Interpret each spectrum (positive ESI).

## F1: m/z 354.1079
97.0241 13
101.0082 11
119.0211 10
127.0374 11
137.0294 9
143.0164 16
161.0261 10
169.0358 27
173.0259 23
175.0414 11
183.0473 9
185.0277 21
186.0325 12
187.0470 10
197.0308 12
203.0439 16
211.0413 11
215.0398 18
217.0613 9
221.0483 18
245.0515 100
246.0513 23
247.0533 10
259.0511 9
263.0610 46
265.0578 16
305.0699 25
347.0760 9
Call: No formula scored well. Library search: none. RT 15 s.

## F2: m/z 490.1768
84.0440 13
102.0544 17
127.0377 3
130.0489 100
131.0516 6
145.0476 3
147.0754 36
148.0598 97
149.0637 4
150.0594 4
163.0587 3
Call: Probably not a sample metabolite as such: magnesium adduct ion, MgC17H30N4O11+. (p = 0.56). RT 19 s.

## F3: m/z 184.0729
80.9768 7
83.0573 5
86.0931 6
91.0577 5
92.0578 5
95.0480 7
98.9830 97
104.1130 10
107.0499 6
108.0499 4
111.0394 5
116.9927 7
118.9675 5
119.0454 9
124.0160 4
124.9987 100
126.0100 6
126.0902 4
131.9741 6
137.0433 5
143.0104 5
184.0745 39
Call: Composition C5H15NO4P+; not identified further. A better scan would help confirm this. RT 22 s.

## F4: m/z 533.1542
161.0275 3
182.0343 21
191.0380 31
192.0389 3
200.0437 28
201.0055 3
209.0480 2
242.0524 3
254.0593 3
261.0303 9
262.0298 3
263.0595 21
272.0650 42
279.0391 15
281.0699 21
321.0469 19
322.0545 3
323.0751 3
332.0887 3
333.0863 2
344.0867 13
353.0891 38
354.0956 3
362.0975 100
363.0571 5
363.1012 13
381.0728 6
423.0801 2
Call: Neutral losses: C6H12O6 to 353.0891. Ranked ion formulas (unconfirmed): C20H29N4O11S+ 0.15. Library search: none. RT 24 s.

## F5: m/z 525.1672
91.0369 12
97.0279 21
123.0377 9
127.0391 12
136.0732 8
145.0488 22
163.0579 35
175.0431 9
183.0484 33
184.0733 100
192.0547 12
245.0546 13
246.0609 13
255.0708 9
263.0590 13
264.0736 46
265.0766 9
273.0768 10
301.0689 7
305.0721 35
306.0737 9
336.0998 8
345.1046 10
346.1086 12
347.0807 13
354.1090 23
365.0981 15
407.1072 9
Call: Fragments with one fitting formula: 127.0391 C6H7O3+. No formula scored well. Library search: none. RT 27 s.

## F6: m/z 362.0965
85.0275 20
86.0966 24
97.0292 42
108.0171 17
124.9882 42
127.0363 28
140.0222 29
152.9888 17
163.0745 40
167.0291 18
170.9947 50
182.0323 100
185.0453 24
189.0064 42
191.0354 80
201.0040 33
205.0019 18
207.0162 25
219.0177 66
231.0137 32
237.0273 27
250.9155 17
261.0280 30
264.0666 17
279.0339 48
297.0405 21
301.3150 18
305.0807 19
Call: Neutral losses: C6H12O6 to 182.0323. Fragments with one fitting formula: 97.0292 C5H5O2+, 86.0966 C5H12N+. Often a marker: 86.0966 (leucine or isoleucine immonium); isomers are possible. No formula scored well. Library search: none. RT 53 s.

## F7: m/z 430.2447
81.0704 5 C6H9+
84.0803 4 C5H10N+
99.0442 6 C5H7O2+
100.0452 5
102.0906 4 C5H12NO+
103.0352 5
115.0393 11 C5H7O3+
116.9977 4
123.1155 12
159.0639 33
160.0763 4
176.0924 6 C7H14NO4+
188.9344 5
191.9499 4
215.0211 5
215.9666 4
216.1232 100 C10H18NO4+
217.1257 20
225.0272 4
239.0266 4
244.9067 4
246.9792 4
261.1404 4
281.0632 4
320.9750 4
324.0527 5
408.9979 5
430.2460 6 C21H36NO8+ precursor
Call: Best ion formula, uncertain: C21H36NO8+. A better scan would help confirm this. (p = 0.77). RT 205 s.

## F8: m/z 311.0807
92.0486 9 C6H6N+
108.0431 39 C4H4N4+•
109.0472 3
110.0591 2
127.0500 7 C5H7N2O2+
141.0521 7
154.0608 15 C6H8N3O2+
155.0673 5
156.0109 30 C6H6NO2S+
156.0762 100 C6H10N3O2+
157.0142 4
157.0793 8
173.0578 19 C9H7N3O+•
218.0223 9 C6H8N3O4S+ (C6H7N lost)
230.0792 8
245.1034 15 C12H13N4O2+ (H2O2S lost)
246.1062 2
311.0802 14 C12H15N4O4S+ precursor
Call: Likely Sulfadimethoxine, COc1cc(NS(=O)(=O)c2ccc(N)cc2)nc(OC)n1 (C12H14N4O4S, [M+H]+). Likely class: Benzene and substituted derivatives. (p = 0.78). RT 233 s.
Candidates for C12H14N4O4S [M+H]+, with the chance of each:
- Sulfadimethoxine, COc1cc(NS(=O)(=O)c2ccc(N)cc2)nc(OC)n1: 0.78
- sulphamoprine, COc1cc(OC)nc(NS(=O)(=O)c2ccc(N)cc2)n1: 0.09
- Sulfadoxine, COc1ncnc(NS(=O)(=O)c2ccc(N)cc2)c1OC: 0.05
- none of these: 0.08

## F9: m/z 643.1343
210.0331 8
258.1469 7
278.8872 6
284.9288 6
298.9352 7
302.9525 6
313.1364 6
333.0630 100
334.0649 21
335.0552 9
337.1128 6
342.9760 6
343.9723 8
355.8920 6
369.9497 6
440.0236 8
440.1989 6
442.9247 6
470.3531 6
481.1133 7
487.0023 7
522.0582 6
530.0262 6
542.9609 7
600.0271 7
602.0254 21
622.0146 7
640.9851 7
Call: Best ion formula, uncertain: C24H28N8NaO8S2+. A better scan would help confirm this. (p = 0.76). RT 233 s.

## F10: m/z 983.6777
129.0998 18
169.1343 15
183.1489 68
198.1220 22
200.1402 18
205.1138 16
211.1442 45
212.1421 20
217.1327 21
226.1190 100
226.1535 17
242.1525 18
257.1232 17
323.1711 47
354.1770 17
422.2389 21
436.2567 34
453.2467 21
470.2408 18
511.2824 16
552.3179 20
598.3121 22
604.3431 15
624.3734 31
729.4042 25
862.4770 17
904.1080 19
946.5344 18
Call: Fragments with one fitting formula: 169.1343 C9H17N2O+. No formula scored well. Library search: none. RT 300 s.

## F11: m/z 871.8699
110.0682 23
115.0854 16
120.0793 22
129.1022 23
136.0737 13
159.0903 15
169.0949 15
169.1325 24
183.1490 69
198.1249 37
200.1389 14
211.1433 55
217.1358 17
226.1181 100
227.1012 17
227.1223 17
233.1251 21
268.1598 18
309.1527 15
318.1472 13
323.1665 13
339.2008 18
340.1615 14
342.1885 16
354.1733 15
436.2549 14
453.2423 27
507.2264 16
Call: Fragments with one fitting formula: 129.1022 C6H13N2O+. No formula scored well. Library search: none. RT 303 s.

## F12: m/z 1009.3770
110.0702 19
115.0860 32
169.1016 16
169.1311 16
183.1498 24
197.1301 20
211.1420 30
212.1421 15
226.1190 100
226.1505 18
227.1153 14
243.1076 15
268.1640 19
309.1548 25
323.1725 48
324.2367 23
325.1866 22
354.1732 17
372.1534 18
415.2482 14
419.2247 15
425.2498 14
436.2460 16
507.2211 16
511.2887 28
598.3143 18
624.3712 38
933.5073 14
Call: Fragments with one fitting formula: 169.1016 C13H13+, 115.0860 C5H11N2O+. No formula scored well. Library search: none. RT 313 s.

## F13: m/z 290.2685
81.0718 9
88.0743 7
130.9275 8
130.9997 12
135.0205 6
149.0074 10
167.0188 7
174.9088 6
180.9610 8
183.0184 7
183.0529 6
201.0298 7
206.0168 8
225.0559 6
233.0671 6
235.0828 5
237.0957 7
242.2471 100 C15H32NO+ (CH4O2 lost)
243.2536 14
275.1589 6
290.2660 21 C16H36NO3+ precursor
Call: Best ion formula, uncertain: C16H36NO3+. (p = 0.71). RT 326 s.

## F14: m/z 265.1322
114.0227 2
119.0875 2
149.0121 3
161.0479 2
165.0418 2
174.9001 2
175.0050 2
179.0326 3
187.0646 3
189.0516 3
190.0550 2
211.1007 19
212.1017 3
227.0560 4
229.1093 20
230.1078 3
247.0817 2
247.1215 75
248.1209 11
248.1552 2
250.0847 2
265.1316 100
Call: Neutral losses: H2O to 247.1215, 3 H2O to 211.1007. No formula scored well. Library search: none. RT 367 s.

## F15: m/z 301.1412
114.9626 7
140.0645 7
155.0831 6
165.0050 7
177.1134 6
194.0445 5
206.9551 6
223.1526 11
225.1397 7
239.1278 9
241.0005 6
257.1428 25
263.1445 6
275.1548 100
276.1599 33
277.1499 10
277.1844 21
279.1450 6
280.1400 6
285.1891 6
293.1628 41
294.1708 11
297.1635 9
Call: Composition C16H22NaO4+; not identified further. Another ion of the same compound would help confirm this. Much of the strong signal is not assigned to this ion. RT 418 s.

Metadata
Sample origin: Homo sapiens
Acquired on: maXis
Material: breast milk
Extract: methanol-water (4:1)
Method: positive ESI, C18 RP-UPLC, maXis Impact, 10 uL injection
Clinical group: healthy
